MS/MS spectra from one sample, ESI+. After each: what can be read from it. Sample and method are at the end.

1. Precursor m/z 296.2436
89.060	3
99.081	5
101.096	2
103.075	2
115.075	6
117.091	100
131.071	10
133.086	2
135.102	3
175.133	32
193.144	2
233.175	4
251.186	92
[M+NH4]+ of C14H30O5; best candidate, uncertain: CCOCC(C)OCC(C)OCC(C)OCC(C)O. Class: Organooxygen compounds. Estimated probability 0.62. Retention 4.5 min.
Fragment ions: 99.081 C6H11O+ loss of C8H23NO4 | 115.075 C6H11O2+ loss of C8H23NO3 | 117.091 C6H13O2+ loss of C8H21NO3 | 131.071 C6H11O3+ loss of C8H23NO2 | 233.175 C12H25O4+ loss of C2H9NO | 251.186 C12H27O5+ loss of C2H7N
Structure candidates for C14H30O5 [M+NH4]+, most likely first: CCOCC(C)OCC(C)OCC(C)OCC(C)O: 62% | 2-[2-[2-(2-ethoxypropoxy)propoxy]propoxy]propan-1-ol, CCOC(C)COC(C)COC(C)COC(C)CO: 6% | not listed: 32%

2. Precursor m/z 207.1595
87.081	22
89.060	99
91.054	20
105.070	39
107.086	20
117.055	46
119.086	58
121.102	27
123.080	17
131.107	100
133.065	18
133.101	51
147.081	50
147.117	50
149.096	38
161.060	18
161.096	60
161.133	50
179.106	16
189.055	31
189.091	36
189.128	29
C10H23O4+; most likely C10H22O4 as [M+H]+. No structure assigned. Retention 4.7 min.

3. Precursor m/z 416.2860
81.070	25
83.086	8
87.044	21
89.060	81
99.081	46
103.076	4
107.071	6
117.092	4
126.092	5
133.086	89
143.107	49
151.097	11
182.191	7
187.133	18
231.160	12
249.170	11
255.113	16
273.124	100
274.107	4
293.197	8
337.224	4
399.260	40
C18H42NO9+; most likely C18H38O9 as [M+NH4]+. No structure assigned. Class: Organooxygen compounds. Estimated probability 0.97. Retention 4.7 min.
Fragment ions: 81.070 C6H9+ | 83.086 C6H11+ | 87.044 C4H7O2+ | 89.060 C4H9O2+ | 99.081 C6H11O+ | 107.071 C4H11O3+ | 117.092 C6H13O2+ | 133.086 C6H13O3+ | 143.107 C8H15O2+ | 151.097 C6H15O4+ | 182.191 C12H24N+ | 187.133 C10H19O3+ | 399.260 C18H39O9+ loss of NH3

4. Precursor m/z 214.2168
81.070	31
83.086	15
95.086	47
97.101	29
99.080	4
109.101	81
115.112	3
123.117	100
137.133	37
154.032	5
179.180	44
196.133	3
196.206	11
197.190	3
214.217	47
C13H28NO+; most likely C13H27NO as [M+H]+. No structure assigned. Estimated probability 0.71. Retention 4.8 min.
Fragment ions: 81.070 C6H9+ loss of C7H19NO | 83.086 C6H11+ loss of C7H17NO | 95.086 C7H11+ loss of C6H17NO | 97.101 C7H13+ loss of C6H15NO | 109.101 C8H13+ loss of C5H15NO | 137.133 C10H17+ loss of C3H11NO | 179.180 C13H23+ loss of H2O + NH3 | 196.206 C13H26N+ loss of H2O | 214.217 precursor

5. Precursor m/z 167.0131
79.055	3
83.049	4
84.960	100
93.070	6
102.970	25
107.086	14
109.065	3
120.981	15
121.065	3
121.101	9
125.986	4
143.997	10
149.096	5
Reads as inorganic or metal-containing ion. Estimated probability 0.80. Retention 5.0 min.

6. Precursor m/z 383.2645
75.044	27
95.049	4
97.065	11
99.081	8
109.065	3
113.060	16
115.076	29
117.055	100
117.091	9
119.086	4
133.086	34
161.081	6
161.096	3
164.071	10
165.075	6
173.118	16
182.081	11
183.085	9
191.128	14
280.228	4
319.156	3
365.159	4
Ion formula probably C18H39O8+. This spectrum alone may not be enough to confirm it. Estimated probability 0.66. Retention 5.0 min.
Fragment ions: 75.044 C3H7O2+ | 95.049 C6H7O+ | 97.065 C6H9O+ | 99.081 C6H11O+ | 113.060 C6H9O2+ | 115.076 C6H11O2+ | 117.055 C5H9O3+ | 117.091 C6H13O2+ | 119.086 C9H11+ | 133.086 C6H13O3+ | 161.081 C7H13O4+ | 165.075 C6H13O5+ | 173.118 C9H17O3+ | 191.128 C9H19O4+ loss of C9H20O4

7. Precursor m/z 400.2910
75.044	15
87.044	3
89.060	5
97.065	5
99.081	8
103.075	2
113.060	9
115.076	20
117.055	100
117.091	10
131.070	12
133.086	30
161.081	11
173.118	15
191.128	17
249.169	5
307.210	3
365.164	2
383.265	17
C18H42NO8+; most likely C18H38O8 as [M+NH4]+. No structure assigned. Class: Organooxygen compounds. Estimated probability 0.88. Retention 5.1 min.
Fragment ions: 75.044 C3H7O2+ | 89.060 C4H9O2+ | 97.065 C6H9O+ | 99.081 C6H11O+ | 113.060 C6H9O2+ | 115.076 C6H11O2+ | 117.055 C5H9O3+ | 117.091 C6H13O2+ | 131.070 C6H11O3+ | 133.086 C6H13O3+ | 161.081 C7H13O4+ | 173.118 C9H17O3+ | 191.128 C9H19O4+ | 383.265 C18H39O8+ loss of NH3

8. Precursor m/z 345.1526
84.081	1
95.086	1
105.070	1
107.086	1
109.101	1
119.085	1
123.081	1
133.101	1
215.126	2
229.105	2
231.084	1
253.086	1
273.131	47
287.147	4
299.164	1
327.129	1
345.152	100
Ion formula probably C14H26NaO8+. Estimated probability 0.53. Retention 5.3 min.
Fragment ions: 229.105 C9H18NaO5+ loss of C5H8O3 | 273.131 C11H22NaO6+ loss of C3H4O2 | 287.147 C12H24NaO6+ loss of C2H2O2 | 345.152 precursor

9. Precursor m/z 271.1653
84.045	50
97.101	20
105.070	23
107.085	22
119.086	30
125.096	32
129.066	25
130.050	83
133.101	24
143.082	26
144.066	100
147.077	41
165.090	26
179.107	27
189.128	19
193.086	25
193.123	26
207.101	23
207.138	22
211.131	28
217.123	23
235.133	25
C13H23N2O4+; most likely C13H22N2O4 as [M+H]+. No structure assigned. Class: Carboxylic acids and derivatives. Estimated probability 0.75. Retention 5.3 min.
Fragment ions: 84.045 C4H6NO+ loss of C9H17NO3 | 97.101 C7H13+ loss of C6H10N2O4 | 105.070 C8H9+ loss of C5H14N2O4 | 107.085 C8H11+ loss of C5H12N2O4 | 119.086 C9H11+ loss of C4H12N2O4 | 125.096 C8H13O+ loss of C5H10N2O3 | 129.066 C5H9N2O2+ loss of C8H14O2 | 130.050 C5H8NO3+ loss of C8H15NO | 133.101 C10H13+ loss of C3H10N2O4 | 143.082 C6H11N2O2+ loss of C7H12O2 | 144.066 C6H10NO3+ loss of C7H13NO | 147.077 C5H11N2O3+ loss of C8H12O | 165.090 C10H13O2+ loss of C3H10N2O2 | 179.107 C11H15O2+ loss of C2H8N2O2 | 193.086 C11H13O3+ loss of C2H10N2O | 193.123 C12H17O2+ loss of CH6N2O2

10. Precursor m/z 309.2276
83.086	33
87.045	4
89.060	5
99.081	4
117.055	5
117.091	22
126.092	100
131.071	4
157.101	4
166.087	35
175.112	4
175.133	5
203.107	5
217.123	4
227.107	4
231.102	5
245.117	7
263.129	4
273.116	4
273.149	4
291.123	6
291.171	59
Ion formula C15H33O6+; adduct and structure open. A better scan would help confirm this. Some main peaks are unassigned, so the spectrum may be mixed. Retention 5.3 min.

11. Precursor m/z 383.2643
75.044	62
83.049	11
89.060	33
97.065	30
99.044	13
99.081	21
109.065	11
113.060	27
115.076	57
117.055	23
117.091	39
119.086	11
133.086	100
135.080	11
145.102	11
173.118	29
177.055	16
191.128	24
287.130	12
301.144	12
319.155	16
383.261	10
C18H39O8+; most likely C18H38O8 as [M+H]+. No structure assigned. Estimated probability 0.72. Retention 5.3 min.
Fragment ions: 75.044 C3H7O2+ | 83.049 C5H7O+ | 89.060 C4H9O2+ | 97.065 C6H9O+ | 99.044 C5H7O2+ | 99.081 C6H11O+ | 109.065 C7H9O+ | 113.060 C6H9O2+ | 115.076 C6H11O2+ | 117.055 C5H9O3+ | 117.091 C6H13O2+ | 119.086 C9H11+ | 133.086 C6H13O3+ | 135.080 C9H11O+ | 145.102 C11H13+ | 173.118 C9H17O3+ | 191.128 C9H19O4+ loss of C9H20O4 | 383.261 precursor

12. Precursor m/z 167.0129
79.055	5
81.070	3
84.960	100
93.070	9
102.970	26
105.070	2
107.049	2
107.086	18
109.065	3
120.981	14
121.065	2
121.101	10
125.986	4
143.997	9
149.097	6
Likely calcium adduct ion: CaC5H7N2O2+. Estimated probability 0.52. Retention 5.3 min.

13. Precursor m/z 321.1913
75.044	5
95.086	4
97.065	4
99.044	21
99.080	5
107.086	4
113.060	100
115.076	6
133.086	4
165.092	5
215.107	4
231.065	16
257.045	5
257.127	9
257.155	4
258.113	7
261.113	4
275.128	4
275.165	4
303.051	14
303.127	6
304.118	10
Ion formula probably C15H29O7+. Another ion of the same compound would help confirm this. Estimated probability 0.74. Retention 5.4 min.
Fragment ions: 75.044 C3H7O2+ | 99.044 C5H7O2+ | 99.080 C6H11O+ | 113.060 C6H9O2+ | 115.076 C6H11O2+ | 133.086 C6H13O3+ loss of C9H16O4 | 165.092 C10H13O2+ loss of C5H16O5

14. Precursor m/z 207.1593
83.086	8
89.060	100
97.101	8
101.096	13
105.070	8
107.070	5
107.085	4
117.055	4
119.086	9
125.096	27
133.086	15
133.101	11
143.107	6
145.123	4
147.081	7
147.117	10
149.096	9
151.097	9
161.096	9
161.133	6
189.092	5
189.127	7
Likely Triethylene glycol monobutyl ether, CCCCOCCOCCOCCO or a close isomer (C10H22O4, [M+H]+). Class: Organooxygen compounds. Estimated probability 0.71. Retention 5.4 min.
Fragment ions: 83.086 C6H11+ loss of C4H12O4 | 89.060 C4H9O2+ loss of C6H14O2 | 97.101 C7H13+ loss of C3H10O4 | 101.096 C6H13O+ loss of C4H10O3 | 105.070 C8H9+ loss of C2H14O4 | 107.070 C4H11O3+ loss of C6H12O | 107.085 C8H11+ loss of C2H12O4 | 119.086 C9H11+ loss of CH12O4 | 125.096 C8H13O+ loss of C2H10O3 | 133.086 C6H13O3+ loss of C4H10O | 143.107 C8H15O2+ loss of C2H8O2 | 145.123 C8H17O2+ loss of C2H6O2 | 151.097 C6H15O4+ loss of C4H8
Structure candidates for C10H22O4 [M+H]+, most likely first: Triethylene glycol monobutyl ether, CCCCOCCOCCOCCO: 19% | not listed: 81%

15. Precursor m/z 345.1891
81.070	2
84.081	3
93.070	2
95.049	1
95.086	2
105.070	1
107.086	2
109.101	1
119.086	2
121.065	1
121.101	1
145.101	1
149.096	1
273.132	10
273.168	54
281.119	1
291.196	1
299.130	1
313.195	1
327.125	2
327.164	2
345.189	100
C15H30NaO7+; most likely C15H30O7 as [M+Na]+. No structure assigned. Estimated probability 0.88. Retention 5.5 min.
Fragment ions: 81.070 C6H9+ | 95.086 C7H11+ | 273.132 C11H22NaO6+ loss of C4H8O | 273.168 C12H26NaO5+ loss of C3H4O2 | 345.189 precursor
Structure candidates for C15H30O7 [M+Na]+, most likely first: CCCCOCCOCCOCCOCCOCCC(=O)O: 10% | CC(O)COC(C)COC(C)COC(C)COCCC(=O)O: 10% | CC(O)COC(C)COC(C)COC(C)COC(C)C(=O)O (in silico): 7% | not listed: 73%

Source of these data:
Source given for the study: environmental samples
Instrument: Q Exactive
Run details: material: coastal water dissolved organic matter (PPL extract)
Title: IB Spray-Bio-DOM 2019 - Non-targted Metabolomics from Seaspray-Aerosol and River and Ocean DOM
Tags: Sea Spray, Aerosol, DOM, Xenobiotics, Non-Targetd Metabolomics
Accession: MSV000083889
